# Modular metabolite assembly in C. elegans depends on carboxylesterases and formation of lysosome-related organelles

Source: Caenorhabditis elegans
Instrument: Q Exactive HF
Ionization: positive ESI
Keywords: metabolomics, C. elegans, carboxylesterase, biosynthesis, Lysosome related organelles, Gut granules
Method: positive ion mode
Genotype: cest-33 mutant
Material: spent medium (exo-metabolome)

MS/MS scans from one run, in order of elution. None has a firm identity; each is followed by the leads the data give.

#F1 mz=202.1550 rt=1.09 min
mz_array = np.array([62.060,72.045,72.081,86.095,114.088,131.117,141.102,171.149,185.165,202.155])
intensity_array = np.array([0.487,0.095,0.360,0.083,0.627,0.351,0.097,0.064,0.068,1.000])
Ion C9H20N3O2+, likely [M+H]+ of C9H19N3O2; structure open.

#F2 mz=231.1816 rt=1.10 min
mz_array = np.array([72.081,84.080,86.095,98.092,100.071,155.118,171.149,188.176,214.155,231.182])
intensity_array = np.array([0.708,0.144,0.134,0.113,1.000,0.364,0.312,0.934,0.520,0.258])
Peaks explained: 214.155 C10H20N3O2+, 188.176 C9H22N3O+, 171.149 C9H19N2O+, 155.118 C8H15N2O+, 84.080 C5H10N+, 72.081 C4H10N+. Ion C10H23N4O2+, likely [M+H]+ of C10H22N4O2; structure open. Likely class: Carboximidic acids and derivatives.
Candidates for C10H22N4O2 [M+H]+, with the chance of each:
  0.09 CC(=O)NCCCCNCCCNC(N)=O (in silico)
  0.05 CC(=O)NCCCNCCCCNC(N)=O (in silico)
  0.86 other

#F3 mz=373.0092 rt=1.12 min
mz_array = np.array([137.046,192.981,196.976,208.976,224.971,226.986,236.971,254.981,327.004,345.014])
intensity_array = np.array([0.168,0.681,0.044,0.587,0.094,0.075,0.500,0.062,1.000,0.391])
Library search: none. No confident formula. Losses from the precursor: CO to 345.014, CH2O2 to 327.004.

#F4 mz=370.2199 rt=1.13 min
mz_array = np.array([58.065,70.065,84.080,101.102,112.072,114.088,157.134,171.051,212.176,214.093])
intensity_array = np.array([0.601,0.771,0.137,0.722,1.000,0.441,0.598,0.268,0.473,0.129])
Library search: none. No confident formula. Small ions: 70.065 C4H8N+. Often a marker: 70.065 (proline immonium); isomers are possible.

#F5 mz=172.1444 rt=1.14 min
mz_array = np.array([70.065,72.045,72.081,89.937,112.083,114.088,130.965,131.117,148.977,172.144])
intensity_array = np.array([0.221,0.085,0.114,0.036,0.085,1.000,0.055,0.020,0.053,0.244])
Ion C8H18N3O+, likely [M+H]+ of C8H17N3O; structure open. Some main peaks are unassigned, so the spectrum may be mixed.

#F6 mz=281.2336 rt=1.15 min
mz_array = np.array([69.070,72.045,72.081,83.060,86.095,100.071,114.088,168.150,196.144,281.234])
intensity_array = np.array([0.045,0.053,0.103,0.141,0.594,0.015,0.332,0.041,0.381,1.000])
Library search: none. No confident formula. Small ions: 83.060 C4H7N2+, 72.081 C4H10N+, 72.045 C3H6NO+, 69.070 C5H9+.

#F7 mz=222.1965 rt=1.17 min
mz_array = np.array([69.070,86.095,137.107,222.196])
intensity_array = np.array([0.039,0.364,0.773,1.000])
Ion C13H24N3+, likely [M+H]+ of C13H23N3; structure open.

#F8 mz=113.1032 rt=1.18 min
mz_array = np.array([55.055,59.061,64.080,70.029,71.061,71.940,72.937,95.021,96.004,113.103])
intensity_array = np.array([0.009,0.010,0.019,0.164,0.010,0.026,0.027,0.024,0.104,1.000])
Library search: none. No confident formula.

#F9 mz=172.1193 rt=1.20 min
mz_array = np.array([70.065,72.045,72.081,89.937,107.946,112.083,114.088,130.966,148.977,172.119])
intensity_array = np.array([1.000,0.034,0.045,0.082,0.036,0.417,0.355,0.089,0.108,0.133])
Tentative composition C6H14N5O+. The call may need more than this one scan.

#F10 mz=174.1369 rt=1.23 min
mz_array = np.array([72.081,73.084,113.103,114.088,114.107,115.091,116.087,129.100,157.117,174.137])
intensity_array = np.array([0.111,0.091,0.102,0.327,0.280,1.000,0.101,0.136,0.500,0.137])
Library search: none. No confident formula.

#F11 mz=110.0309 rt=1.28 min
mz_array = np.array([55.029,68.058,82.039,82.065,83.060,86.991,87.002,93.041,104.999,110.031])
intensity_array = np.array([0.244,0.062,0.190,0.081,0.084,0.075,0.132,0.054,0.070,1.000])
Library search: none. No confident formula.

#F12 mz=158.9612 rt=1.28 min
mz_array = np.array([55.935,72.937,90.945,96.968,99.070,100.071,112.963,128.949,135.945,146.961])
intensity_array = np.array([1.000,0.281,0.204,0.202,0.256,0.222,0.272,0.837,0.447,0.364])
Likely inorganic or metal-containing ion.

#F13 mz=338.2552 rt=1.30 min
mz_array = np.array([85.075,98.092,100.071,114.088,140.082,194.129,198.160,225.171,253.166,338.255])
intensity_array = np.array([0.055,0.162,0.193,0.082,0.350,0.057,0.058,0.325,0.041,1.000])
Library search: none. No confident formula.

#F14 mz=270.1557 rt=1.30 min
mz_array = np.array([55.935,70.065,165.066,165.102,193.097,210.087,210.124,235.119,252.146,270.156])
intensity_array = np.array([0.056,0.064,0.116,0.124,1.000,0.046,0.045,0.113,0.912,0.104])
Ion C11H20N5O3+, likely [M+H]+ of C11H19N5O3; structure open.
Candidates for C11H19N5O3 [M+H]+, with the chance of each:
  0.16 N=C(N)NCCCC1NC(=O)C2(O)CCCN2C1=O (in silico)
  0.03 N=C(N)NCCCC1(O)NC(=O)C2CCCN2C1=O (in silico)
  0.81 other

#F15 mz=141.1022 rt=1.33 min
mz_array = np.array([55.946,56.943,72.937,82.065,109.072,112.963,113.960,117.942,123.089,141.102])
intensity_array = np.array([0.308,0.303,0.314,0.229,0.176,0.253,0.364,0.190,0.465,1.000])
Tentative composition C7H13N2O+. Some main peaks are unassigned, so the spectrum may be mixed.

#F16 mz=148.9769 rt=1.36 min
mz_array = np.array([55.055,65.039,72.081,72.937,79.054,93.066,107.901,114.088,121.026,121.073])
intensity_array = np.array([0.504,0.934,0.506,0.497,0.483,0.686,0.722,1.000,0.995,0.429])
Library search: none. No confident formula.

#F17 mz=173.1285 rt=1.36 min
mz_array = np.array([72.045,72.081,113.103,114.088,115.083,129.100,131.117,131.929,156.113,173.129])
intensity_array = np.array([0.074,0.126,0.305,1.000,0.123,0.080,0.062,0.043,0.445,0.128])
The ion is C8H17N2O2+. This scan alone may not settle the call. Some main peaks are unassigned, so the spectrum may be mixed.

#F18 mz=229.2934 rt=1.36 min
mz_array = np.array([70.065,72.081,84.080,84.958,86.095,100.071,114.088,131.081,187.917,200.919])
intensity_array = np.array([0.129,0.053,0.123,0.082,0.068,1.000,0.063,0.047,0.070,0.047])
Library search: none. No confident formula.

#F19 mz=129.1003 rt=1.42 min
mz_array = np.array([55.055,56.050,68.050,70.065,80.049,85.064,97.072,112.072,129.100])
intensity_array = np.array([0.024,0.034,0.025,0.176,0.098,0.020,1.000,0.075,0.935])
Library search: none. No confident formula.

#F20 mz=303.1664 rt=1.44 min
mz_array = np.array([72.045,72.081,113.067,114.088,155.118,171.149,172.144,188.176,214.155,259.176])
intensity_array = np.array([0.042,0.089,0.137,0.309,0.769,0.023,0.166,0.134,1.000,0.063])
Tentative composition C12H23N4O5+. This ion alone may not settle the call.

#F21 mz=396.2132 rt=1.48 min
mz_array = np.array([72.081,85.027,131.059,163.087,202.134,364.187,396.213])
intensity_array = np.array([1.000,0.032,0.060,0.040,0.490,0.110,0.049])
Fragment formulas: 202.134 C12H16N3+, 163.087 C9H11N2O+, 131.059 C8H7N2+, 72.081 C4H10N+. Tentative composition C19H30N3O6+.

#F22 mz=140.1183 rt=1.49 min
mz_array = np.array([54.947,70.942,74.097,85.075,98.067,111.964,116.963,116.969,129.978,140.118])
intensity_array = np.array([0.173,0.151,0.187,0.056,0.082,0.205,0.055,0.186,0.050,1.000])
Tentative composition C7H14N3+. The call may need more than this one scan.

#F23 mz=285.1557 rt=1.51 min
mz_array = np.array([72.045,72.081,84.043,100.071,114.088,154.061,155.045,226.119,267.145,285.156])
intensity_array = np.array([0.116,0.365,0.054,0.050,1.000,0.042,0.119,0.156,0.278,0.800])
Ion C12H21N4O4+, likely [M+H]+ of C12H20N4O4; structure open.

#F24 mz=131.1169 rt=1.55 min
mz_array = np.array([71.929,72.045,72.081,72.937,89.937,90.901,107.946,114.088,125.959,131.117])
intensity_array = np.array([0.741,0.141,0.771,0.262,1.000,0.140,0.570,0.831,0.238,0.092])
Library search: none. No confident formula. Small ions: 72.081 C4H10N+, 72.045 C3H6NO+.

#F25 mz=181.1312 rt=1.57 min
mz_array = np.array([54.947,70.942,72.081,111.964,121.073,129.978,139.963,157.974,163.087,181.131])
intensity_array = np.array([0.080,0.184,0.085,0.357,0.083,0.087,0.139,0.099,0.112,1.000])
The ion is C8H18N2NaO+. This ion alone may not settle the call.

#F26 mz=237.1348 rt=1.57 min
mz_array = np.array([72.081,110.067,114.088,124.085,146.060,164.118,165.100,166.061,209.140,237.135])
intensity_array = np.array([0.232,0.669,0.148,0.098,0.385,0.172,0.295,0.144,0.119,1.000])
Peaks explained: 209.140 C10H17N4O+, 166.061 C7H8N3O2+, 164.118 C9H14N3+, 146.060 C9H8NO+, 72.081 C4H10N+. The ion is C11H17N4O2+.

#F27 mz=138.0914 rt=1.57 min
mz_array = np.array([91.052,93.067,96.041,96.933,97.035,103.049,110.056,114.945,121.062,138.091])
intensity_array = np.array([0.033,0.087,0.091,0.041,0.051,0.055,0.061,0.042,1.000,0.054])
Tentative composition C8H12NO+. The call may need more than this one scan.

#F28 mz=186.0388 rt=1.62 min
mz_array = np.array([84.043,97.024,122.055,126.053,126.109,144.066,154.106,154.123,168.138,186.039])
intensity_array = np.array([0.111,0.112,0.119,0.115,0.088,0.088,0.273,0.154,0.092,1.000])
The ion is C6H5N5NaO+. This ion alone may not settle the call.

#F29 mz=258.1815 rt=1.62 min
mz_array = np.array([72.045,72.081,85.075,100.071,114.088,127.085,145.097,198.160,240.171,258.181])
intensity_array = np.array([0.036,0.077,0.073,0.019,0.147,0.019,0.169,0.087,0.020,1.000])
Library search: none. No confident formula. Losses from the precursor: H2O to 240.171, C2H4O2 to 198.160. Small ions: 72.081 C4H10N+, 72.045 C3H6NO+.

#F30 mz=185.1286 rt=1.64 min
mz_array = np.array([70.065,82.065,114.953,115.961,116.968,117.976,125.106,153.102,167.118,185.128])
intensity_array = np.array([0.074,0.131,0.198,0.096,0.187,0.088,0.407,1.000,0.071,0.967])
Peaks explained: 153.102 C8H13N2O+, 82.065 C5H8N+, 70.065 C4H8N+. Tentative composition C9H17N2O2+.

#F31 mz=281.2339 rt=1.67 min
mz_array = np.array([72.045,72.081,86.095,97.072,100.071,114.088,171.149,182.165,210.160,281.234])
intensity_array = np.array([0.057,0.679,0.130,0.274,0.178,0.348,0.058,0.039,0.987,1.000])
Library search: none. No confident formula. Small ions: 72.081 C4H10N+, 72.045 C3H6NO+.

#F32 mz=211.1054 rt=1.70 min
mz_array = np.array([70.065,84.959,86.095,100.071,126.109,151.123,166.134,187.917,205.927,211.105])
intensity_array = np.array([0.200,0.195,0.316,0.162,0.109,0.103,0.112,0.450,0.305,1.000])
The ion is C8H16N2NaO3+. This ion alone may not settle the call.

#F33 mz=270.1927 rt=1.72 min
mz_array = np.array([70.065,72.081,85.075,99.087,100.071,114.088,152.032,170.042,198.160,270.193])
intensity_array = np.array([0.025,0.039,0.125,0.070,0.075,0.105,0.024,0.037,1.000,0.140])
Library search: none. No confident formula.

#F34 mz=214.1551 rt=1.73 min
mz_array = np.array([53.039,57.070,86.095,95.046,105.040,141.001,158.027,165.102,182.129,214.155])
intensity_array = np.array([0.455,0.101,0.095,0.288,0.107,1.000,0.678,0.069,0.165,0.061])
Tentative composition C10H20N3O2+. This ion alone may not settle the call. Some main peaks are unassigned, so the spectrum may be mixed.
